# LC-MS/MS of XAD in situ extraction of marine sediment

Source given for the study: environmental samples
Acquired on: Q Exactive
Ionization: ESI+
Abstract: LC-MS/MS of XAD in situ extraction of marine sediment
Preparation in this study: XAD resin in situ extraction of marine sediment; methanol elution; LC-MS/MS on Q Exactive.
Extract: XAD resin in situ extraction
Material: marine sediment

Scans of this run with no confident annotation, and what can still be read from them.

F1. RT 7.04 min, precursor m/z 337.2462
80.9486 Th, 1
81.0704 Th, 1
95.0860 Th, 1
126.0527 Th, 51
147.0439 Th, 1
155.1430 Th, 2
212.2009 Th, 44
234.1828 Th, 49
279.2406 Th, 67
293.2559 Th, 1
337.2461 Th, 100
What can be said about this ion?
[M+Na]+ of C17H34N2O3, probably 2-[3-(decanoylamino)propyl-dimethylazaniumyl]acetate, CCCCCCCCCC(=O)NCCC[N+](C)(C)CC(=O)[O-]. (p = 0.72).
Candidates for C17H34N2O3 [M+Na]+, with the chance of each: 2-[3-(decanoylamino)propyl-dimethylazaniumyl]acetate, CCCCCCCCCC(=O)NCCC[N+](C)(C)CC(=O)[O-] 72%; none of these 28%

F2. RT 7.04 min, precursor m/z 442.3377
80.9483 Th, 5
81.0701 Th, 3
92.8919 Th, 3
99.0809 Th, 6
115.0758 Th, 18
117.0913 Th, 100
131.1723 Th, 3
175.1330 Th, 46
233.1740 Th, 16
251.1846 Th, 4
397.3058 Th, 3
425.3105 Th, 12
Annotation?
[M+NH4]+ of C21H44O8, probably PPG (7), CC(O)COC(C)COC(C)COC(C)COC(C)COC(C)COC(C)CO. Likely class: Organooxygen compounds. (p = 0.76).
Candidates for C21H44O8 [M+NH4]+, with the chance of each: PPG (7), CC(O)COC(C)COC(C)COC(C)COC(C)COC(C)COC(C)CO 76%; CC(O)COCC(C)OCC(C)OCC(C)OCC(C)OCC(C)OCC(C)O 4%; none of these 20%

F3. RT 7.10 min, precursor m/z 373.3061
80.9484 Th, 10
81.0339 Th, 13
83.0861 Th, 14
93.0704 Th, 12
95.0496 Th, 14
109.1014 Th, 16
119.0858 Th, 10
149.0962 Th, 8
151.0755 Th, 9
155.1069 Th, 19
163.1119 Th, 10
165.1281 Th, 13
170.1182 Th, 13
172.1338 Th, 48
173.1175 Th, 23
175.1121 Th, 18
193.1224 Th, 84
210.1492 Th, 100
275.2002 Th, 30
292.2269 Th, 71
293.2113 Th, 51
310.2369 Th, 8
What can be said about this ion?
Tentative formulas, best first: C20H41N2O4+, score 0.36. By mass alone: 173.1175 C9H17O3+, 172.1338 C9H18NO2+, 155.1069 C9H15O2+, 109.1014 C8H13+, 95.0496 C6H7O+.

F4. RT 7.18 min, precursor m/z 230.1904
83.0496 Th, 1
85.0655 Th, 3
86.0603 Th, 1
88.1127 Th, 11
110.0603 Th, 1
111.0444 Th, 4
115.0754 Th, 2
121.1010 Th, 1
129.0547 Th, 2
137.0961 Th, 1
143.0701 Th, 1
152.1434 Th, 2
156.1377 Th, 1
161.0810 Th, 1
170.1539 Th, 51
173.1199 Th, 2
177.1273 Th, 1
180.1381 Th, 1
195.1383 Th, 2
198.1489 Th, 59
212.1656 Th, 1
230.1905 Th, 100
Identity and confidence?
By mass alone: 88.1127 C5H14N+.

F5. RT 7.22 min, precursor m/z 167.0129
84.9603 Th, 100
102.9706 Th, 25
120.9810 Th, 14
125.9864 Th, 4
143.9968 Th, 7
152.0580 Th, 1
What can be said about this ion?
Reads as inorganic or metal-containing ion. (p = 0.80)

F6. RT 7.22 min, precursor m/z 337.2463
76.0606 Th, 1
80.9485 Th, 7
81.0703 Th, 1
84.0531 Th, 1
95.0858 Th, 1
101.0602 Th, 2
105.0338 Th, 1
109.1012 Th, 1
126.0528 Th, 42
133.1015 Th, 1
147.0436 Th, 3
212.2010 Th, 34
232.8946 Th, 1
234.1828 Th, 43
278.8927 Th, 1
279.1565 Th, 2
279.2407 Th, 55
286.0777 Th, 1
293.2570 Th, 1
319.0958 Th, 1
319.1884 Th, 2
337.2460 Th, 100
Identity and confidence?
[M+Na]+ of C17H34N2O3, probably 2-[3-(decanoylamino)propyl-dimethylazaniumyl]acetate, CCCCCCCCCC(=O)NCCC[N+](C)(C)CC(=O)[O-]. (p = 0.71).
Candidates for C17H34N2O3 [M+Na]+, with the chance of each: 2-[3-(decanoylamino)propyl-dimethylazaniumyl]acetate, CCCCCCCCCC(=O)NCCC[N+](C)(C)CC(=O)[O-] 71%; none of these 29%

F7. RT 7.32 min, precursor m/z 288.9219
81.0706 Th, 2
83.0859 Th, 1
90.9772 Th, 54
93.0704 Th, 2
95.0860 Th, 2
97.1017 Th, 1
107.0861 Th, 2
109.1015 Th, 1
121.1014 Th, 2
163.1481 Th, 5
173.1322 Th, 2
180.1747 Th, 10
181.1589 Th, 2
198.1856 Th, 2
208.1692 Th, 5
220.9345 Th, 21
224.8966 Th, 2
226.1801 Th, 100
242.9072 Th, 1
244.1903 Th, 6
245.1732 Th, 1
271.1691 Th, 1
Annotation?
Reads as inorganic or metal-containing ion. This scan alone may not settle the call. (p = 0.78)

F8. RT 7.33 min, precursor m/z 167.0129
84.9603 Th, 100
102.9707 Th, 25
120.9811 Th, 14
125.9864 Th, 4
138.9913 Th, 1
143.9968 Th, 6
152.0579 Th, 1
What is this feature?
Reads as inorganic or metal-containing ion. (p = 0.80)

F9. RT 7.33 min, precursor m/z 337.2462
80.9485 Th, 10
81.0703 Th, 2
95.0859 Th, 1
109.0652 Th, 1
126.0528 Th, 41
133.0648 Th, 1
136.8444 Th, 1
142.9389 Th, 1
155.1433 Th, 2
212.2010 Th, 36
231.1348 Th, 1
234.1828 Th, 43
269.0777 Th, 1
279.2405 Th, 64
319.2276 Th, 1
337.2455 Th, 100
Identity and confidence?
[M+Na]+ of C17H34N2O3, probably 2-[3-(decanoylamino)propyl-dimethylazaniumyl]acetate, CCCCCCCCCC(=O)NCCC[N+](C)(C)CC(=O)[O-]. (p = 0.72).
Candidates for C17H34N2O3 [M+Na]+, with the chance of each: 2-[3-(decanoylamino)propyl-dimethylazaniumyl]acetate, CCCCCCCCCC(=O)NCCC[N+](C)(C)CC(=O)[O-] 72%; none of these 28%

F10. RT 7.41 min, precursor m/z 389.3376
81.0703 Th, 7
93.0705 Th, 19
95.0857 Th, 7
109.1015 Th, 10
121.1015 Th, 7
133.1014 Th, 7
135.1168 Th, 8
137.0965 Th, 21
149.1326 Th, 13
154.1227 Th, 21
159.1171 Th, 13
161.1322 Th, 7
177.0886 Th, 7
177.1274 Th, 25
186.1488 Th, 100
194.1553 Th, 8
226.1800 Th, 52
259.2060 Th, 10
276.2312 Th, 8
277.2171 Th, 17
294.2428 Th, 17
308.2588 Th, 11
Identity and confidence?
Tentative formulas, best first: C21H45N2O4+, score 0.34. By mass alone: 159.1171 C12H15+, 154.1227 C9H16NO+, 149.1326 C11H17+, 137.0965 C9H13O+, 93.0705 C7H9+.

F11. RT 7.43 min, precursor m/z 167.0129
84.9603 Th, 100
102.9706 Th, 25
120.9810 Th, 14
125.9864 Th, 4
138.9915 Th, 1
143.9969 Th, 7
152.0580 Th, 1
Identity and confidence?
Reads as inorganic or metal-containing ion. (p = 0.80)

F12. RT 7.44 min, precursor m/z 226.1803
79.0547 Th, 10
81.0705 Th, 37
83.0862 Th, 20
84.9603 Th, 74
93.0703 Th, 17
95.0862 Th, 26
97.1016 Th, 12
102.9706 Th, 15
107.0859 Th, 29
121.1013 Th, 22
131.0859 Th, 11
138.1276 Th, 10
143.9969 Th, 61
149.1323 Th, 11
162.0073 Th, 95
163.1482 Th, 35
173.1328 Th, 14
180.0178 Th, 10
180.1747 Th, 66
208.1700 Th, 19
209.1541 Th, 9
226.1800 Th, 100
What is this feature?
Ion formula probably C13H24NO2+. (p = 0.80)

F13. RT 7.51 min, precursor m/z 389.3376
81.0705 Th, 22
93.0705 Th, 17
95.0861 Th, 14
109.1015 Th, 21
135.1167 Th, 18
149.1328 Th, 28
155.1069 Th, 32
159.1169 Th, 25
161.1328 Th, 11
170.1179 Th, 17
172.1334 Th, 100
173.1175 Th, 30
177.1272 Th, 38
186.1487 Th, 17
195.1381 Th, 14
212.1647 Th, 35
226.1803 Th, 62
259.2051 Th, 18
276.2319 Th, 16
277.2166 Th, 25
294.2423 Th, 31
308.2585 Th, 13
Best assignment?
Tentative formulas, best first: C21H45N2O4+, score 0.34. By mass alone: 173.1175 C9H17O3+, 172.1334 C9H18NO2+, 159.1169 C12H15+, 155.1069 C9H15O2+, 149.1328 C11H17+.

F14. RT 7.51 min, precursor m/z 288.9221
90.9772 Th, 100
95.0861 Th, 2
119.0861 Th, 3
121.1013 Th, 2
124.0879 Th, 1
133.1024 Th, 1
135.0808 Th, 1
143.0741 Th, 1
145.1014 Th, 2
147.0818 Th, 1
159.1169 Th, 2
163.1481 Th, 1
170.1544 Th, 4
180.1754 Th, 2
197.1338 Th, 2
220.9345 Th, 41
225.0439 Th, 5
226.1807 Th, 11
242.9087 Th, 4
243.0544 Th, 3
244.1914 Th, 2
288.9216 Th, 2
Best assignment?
Reads as inorganic or metal-containing ion. This scan alone may not settle the call. (p = 0.78)

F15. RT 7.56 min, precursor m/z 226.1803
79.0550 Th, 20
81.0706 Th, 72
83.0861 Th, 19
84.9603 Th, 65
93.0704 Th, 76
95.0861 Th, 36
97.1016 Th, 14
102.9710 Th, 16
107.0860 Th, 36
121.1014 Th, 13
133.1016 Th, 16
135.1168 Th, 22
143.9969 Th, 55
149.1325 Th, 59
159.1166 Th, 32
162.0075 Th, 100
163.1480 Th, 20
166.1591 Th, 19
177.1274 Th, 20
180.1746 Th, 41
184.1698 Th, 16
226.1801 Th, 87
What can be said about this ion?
Likely formula C13H23NO2 ([M+H]+, ion C13H24NO2+). (p = 0.77)
